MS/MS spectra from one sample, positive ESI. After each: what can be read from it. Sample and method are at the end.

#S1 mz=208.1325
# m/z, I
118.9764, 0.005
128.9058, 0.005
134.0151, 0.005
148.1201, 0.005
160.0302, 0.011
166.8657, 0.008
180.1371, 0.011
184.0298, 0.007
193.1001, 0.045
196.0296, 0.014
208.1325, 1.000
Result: Tentative composition C12H18NO2+. Retention 7.2 min.

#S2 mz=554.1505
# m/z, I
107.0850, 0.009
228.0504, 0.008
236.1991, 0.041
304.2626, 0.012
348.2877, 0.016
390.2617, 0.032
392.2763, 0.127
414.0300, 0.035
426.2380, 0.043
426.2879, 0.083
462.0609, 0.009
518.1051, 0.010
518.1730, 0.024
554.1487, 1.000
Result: Neutral losses: HCl to 518.1730. Small ions: 107.0850 C8H11+. Retention 7.3 min.

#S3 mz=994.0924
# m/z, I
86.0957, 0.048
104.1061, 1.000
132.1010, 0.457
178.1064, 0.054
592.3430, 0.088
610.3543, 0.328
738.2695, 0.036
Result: Small ions: 132.1010 C6H14NO2+, 104.1061 C5H14NO+. Possible markers: 104.1061 (choline). Retention 7.4 min.

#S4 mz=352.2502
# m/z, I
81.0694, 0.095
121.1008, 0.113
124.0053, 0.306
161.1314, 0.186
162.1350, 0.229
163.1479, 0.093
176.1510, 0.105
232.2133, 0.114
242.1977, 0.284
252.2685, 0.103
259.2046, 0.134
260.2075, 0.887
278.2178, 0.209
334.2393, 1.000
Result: Neutral losses: H2O to 334.2393. Small ions: 161.1314 C12H17+, 121.1008 C9H13+, 81.0694 C6H9+. Retention 8.8 min.

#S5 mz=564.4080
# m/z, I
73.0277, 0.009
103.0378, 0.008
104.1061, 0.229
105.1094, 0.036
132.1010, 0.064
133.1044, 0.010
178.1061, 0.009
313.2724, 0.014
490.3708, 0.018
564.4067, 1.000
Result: Ranked ion formulas (unconfirmed): C29H58NO9+ (81% of fragment height). Under C29H58NO9+: assigned ions: 490.3708 C26H52NO7+, 313.2724 C19H37O3+, 178.1061 C7H16NO4+, 73.0277 C3H5O2+. Retention 8.9 min.

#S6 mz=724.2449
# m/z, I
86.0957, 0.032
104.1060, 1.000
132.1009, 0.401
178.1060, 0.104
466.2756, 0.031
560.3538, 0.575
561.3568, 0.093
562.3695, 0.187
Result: Small ions: 132.1009 C6H14NO2+, 104.1060 C5H14NO+. Possible markers: 104.1060 (choline). Retention 9.0 min.

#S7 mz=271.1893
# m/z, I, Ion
57.0694, 0.219, C4H9+
113.0589, 0.059, C6H9O2+
141.0901, 0.086, C8H13O2+
159.1007, 0.081, C8H15O3+
197.1525, 0.130, C12H21O2+
201.1109, 0.069, C10H17O4+
215.1265, 1.000, C11H19O4+
271.1895, 0.493, C15H27O4+ (precursor)
Result: C15H27O4+; most likely C15H26O4 as [M+H]+. No structure assigned. Estimated probability 0.87. Retention 9.0 min.

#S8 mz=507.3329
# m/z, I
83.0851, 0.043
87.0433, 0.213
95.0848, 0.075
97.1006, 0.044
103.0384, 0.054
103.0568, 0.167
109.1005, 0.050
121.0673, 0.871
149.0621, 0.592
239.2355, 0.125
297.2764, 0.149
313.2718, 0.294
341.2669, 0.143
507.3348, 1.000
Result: Ranked ion formulas (unconfirmed): C26H51O7S+ (94% of fragment height). Small ions: 109.1005 C8H13+, 103.0384 C4H7O3+, 97.1006 C7H13+, 95.0848 C7H11+, 87.0433 C4H7O2+. Retention 9.2 min.

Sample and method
Source given for the study: environmental samples
Mass spectrometer: LTQ Orbitrap Elite
Material: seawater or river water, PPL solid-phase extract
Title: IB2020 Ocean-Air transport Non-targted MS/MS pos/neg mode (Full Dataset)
